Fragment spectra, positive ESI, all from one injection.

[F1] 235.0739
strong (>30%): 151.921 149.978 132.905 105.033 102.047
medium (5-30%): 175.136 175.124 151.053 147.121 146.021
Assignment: Composition C14H12NaO2+; not identified further. This ion alone may not settle the call. Some main peaks are unassigned, so the spectrum may be mixed. The spectrum may be mixed. Elutes at 242 s. CE 15.

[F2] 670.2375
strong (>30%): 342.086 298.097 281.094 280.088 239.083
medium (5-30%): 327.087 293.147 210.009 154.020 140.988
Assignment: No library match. Formula candidates: C27H46NO14P2+ (score 0.15, explains 93%). Elutes at 261 s. CE 15.

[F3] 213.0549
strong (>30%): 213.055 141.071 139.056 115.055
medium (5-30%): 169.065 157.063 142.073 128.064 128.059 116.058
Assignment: [M+H]+ of C13H8O3, probably urolithin B, O=c1oc2cc(O)ccc2c2ccccc12. Likely class: Coumarins and derivatives. Elutes at 269 s. CE 15.
Fragment ions: m/z 115.055 C9H7+ loss of C4H2O3 | m/z 141.071 C11H9+ loss of C2O3 | m/z 169.065 C12H9O+ loss of CO2 | m/z 213.055 C13H9O3+ (precursor)
Candidates for C13H8O3 [M+H]+, with the chance of each: urolithin B, O=c1oc2cc(O)ccc2c2ccccc12: 0.81 | 4-hydroxybenzo[c]chromen-6-one, O=c1oc2c(O)cccc2c2ccccc12: 0.04 | something else: 0.15

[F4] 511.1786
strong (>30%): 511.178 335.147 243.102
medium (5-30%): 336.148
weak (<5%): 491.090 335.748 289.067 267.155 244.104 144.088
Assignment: Ion formula probably C22H32NaO12+. Elutes at 282 s. CE 15.
Fragment ions: m/z 243.102 C15H15O3+ | m/z 335.147 C16H24NaO6+ | m/z 511.178 C22H32NaO12+ (precursor)

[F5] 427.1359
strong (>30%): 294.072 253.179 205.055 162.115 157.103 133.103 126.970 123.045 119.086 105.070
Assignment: Ion formula probably C21H24NaO8+. Elutes at 400 s. CE 15.

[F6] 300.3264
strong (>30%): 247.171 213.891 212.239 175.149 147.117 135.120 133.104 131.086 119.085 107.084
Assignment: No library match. No confident formula. The spectrum may be mixed. Elutes at 465 s. CE 15.

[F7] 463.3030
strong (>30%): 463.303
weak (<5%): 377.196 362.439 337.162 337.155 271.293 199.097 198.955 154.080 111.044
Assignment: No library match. Formula candidates: C27H43O6+ (score 0.14, explains 40%). Elutes at 545 s. CE 15.

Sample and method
Acquired on: Waters SYNAPT G2-S
